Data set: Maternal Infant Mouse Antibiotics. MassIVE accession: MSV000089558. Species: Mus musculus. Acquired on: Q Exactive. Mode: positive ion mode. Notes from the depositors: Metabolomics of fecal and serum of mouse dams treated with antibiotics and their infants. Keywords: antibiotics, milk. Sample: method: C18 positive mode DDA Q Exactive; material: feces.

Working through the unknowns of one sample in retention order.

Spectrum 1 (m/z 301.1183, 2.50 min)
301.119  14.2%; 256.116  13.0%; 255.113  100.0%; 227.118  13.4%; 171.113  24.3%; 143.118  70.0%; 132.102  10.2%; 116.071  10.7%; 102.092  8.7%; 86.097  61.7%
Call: Ion C16H17N2O4+, likely [M+H]+ of C16H16N2O4; structure open.

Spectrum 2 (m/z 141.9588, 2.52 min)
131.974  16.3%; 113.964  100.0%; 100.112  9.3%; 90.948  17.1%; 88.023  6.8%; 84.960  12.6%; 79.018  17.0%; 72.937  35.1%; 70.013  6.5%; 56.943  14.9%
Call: Reads as inorganic or metal-containing ion. Estimated probability 0.80.

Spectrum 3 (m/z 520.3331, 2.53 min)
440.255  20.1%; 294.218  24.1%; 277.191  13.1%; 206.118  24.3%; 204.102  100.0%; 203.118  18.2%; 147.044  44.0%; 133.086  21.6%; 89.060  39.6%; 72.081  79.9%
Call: Best ion formula, uncertain: C22H50NO12+. This scan alone may not settle the call. Estimated probability 0.78.
Annotated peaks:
- 206.118 C12H16NO2+
- 204.102 C12H14NO2+
- 147.044 C9H7O2+
- 133.086 C6H13O3+
- 89.060 C4H9O2+

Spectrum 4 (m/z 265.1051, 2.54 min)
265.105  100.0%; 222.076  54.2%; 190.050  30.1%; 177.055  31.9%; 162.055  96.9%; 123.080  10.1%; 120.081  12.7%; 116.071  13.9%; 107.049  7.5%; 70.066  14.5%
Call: By mass alone: 123.080 C8H11O+, 120.081 C8H10N+, 116.071 C5H10NO2+, 107.049 C7H7O+, 70.066 C4H8N+. Formula: undetermined. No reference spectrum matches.

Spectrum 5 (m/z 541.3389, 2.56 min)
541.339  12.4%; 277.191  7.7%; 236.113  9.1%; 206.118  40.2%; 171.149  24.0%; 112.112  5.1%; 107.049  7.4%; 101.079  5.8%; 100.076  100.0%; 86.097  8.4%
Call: Ion C30H45N4O5+, likely [M+H]+ of C30H44N4O5; structure open. Estimated probability 0.82.
Annotated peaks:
- 541.339 C30H45N4O5+ precursor
- 277.191 C16H25N2O2+
- 206.118 C12H16NO2+
- 171.149 C9H19N2O+
- 112.112 C7H14N+
- 107.049 C7H7O+
- 100.076 C5H10NO+
- 86.097 C5H12N+
Candidates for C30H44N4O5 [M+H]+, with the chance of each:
- CC(=O)NCCCNCCCCN(CCCNC(=O)CCc1ccc(O)cc1)C(=O)CCc1ccc(O)cc1 (in silico) (20%)
- something else (80%)

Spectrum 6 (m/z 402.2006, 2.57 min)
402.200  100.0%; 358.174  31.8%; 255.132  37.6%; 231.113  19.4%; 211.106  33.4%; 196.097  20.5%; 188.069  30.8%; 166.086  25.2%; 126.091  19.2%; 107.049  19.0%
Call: [M+Na]+ of C19H29N3O5; a weak lead is Ile-Thr-Phe, CCC(C)C(N)C(=O)NC(C(=O)NC(Cc1ccccc1)C(=O)O)C(C)O or something close to it. Estimated probability 0.51.
Annotated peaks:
- 402.200 C19H29N3NaO5+ precursor
- 358.174 C17H25N3NaO4+ loss of C2H4O
- 255.132 C10H20N2NaO4+
- 231.113 C13H15N2O2+
- 211.106 C8H16N2NaO3+
- 196.097 C10H14NO3+
- 188.069 C9H11NNaO2+
- 166.086 C9H12NO2+
- 126.091 C7H12NO+
- 107.049 C7H7O+

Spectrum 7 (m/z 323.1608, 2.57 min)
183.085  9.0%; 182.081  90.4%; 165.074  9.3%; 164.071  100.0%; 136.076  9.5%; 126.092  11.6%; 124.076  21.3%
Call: Best ion formula, uncertain: C16H23N2O5+. Estimated probability 0.51.
Annotated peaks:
- 182.081 C9H12NO3+
- 164.071 C9H10NO2+
- 136.076 C8H10NO+
- 126.092 C7H12NO+
- 124.076 C7H10NO+

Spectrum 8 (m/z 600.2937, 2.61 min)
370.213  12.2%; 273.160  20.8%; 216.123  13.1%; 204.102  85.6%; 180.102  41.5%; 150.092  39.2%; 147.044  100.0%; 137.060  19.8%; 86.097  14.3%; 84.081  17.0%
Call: Ion C31H42N3O9+, likely [M+H]+ of C31H41N3O9; structure open. Estimated probability 0.85.
Annotated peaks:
- 370.213 C21H28N3O3+
- 273.160 C16H21N2O2+
- 216.123 C10H18NO4+
- 204.102 C12H14NO2+
- 180.102 C10H14NO2+
- 150.092 C9H12NO+
- 147.044 C9H7O2+
- 137.060 C8H9O2+
- 86.097 C5H12N+
- 84.081 C5H10N+

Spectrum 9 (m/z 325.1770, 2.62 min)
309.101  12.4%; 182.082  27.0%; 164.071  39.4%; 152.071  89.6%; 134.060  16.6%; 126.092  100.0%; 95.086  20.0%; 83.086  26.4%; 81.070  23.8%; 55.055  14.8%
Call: Best ion formula, uncertain: C16H25N2O5+. This spectrum alone may not be enough to confirm it. Estimated probability 0.51.
Annotated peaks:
- 182.082 C9H12NO3+
- 164.071 C9H10NO2+
- 152.071 C8H10NO2+
- 134.060 C8H8NO+
- 126.092 C7H12NO+
- 95.086 C7H11+
- 83.086 C6H11+
- 81.070 C6H9+
- 55.055 C4H7+

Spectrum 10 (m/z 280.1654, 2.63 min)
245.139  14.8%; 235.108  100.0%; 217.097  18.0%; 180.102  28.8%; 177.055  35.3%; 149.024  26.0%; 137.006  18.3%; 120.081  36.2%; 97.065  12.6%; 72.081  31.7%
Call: Losses from the precursor: C2H7N to 235.108. By mass alone: 120.081 C8H10N+, 97.065 C6H9O+, 72.081 C4H10N+. Possible markers: 120.081 (phenylalanine immonium). Formula candidates: C14H22N3O3+ (76% of fragment height). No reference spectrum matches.

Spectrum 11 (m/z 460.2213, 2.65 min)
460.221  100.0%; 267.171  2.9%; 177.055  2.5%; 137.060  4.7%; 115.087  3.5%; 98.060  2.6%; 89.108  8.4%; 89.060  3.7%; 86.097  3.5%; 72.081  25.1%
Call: Best ion formula, uncertain: C25H31N3NaO4+. This scan alone may not settle the call. Estimated probability 0.72.
Annotated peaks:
- 460.221 C25H31N3NaO4+ precursor
- 267.171 C14H23N2O3+
- 177.055 C10H9O3+
- 137.060 C8H9O2+
- 115.087 C5H11N2O+
- 98.060 C5H8NO+
- 89.108 C4H13N2+
- 86.097 C5H12N+
- 72.081 C4H10N+

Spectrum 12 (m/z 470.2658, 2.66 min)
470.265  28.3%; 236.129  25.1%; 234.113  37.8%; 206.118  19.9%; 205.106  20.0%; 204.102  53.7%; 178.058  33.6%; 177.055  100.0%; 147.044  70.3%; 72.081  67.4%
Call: Ion C26H36N3O5+, likely [M+H]+ of C26H35N3O5; structure open. This scan alone may not settle the call. Estimated probability 0.89.
Annotated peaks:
- 470.265 C26H36N3O5+ precursor
- 236.129 C13H18NO3+
- 234.113 C13H16NO3+
- 206.118 C12H16NO2+
- 204.102 C12H14NO2+
- 177.055 C10H9O3+
- 147.044 C9H7O2+
- 72.081 C4H10N+

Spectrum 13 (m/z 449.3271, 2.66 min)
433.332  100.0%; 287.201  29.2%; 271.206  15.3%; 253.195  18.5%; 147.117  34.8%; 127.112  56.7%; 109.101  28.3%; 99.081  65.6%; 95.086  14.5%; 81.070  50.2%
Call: Best ion formula, uncertain: C27H45O5+. Estimated probability 0.80.
Annotated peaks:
- 287.201 C19H27O2+
- 271.206 C19H27O+
- 147.117 C11H15+
- 127.112 C8H15O+
- 109.101 C8H13+
- 99.081 C6H11O+
- 95.086 C7H11+
- 81.070 C6H9+

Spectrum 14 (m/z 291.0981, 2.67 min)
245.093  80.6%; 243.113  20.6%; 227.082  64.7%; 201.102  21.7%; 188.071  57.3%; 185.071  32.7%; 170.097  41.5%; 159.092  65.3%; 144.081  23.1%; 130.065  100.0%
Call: Tentatively Malonyltryptophan, O=C(O)CC(=O)NC(Cc1c[nH]c2ccccc12)C(=O)O (C14H14N2O5, [M+H]+). Estimated probability 0.64.
Annotated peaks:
- 245.093 C13H13N2O3+ loss of CH2O2
- 227.082 C13H11N2O2+ loss of CH2O2 + H2O
- 201.102 C12H13N2O+ loss of C2H2O4
- 188.071 C11H10NO2+
- 185.071 C11H9N2O+
- 170.097 C12H12N+
- 159.092 C10H11N2+
- 144.081 C10H10N+
- 130.065 C9H8N+
Candidates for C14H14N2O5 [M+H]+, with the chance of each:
- Malonyltryptophan, O=C(O)CC(=O)NC(Cc1c[nH]c2ccccc12)C(=O)O (64%)
- something else (36%)

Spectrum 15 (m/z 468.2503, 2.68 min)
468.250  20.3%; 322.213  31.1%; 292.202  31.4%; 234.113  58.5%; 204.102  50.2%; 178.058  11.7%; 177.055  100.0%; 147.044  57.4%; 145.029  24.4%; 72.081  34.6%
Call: [M+H]+ of C26H33N3O5; a weak lead is COc1cc(C=CC(=O)NCCCCN(CCCN)C(=O)C=Cc2ccc(O)cc2)ccc1O or something close to it. Estimated probability 0.53.
Annotated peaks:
- 468.250 C26H34N3O5+ precursor
- 322.213 C17H28N3O3+
- 292.202 C16H26N3O2+
- 234.113 C13H16NO3+
- 204.102 C12H14NO2+
- 177.055 C10H9O3+
- 147.044 C9H7O2+
- 145.029 C9H5O2+
- 72.081 C4H10N+
Candidates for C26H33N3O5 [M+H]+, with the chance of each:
- COc1cc(C=CC(=O)NCCCCN(CCCN)C(=O)C=Cc2ccc(O)cc2)ccc1O (12%)
- COc1cc(C=CC(=O)NCCCCNCCCNC(=O)C=Cc2ccc(O)cc2)ccc1O (11%)
- COc1cc(C=CC(=O)N(CCCCN)CCCNC(=O)C=Cc2ccc(O)cc2)ccc1O (10%)
- COc1cc(C=CC(=O)NCCCNCCCCNC(=O)C=Cc2ccc(O)cc2)ccc1O (5%)
- something else (62%)
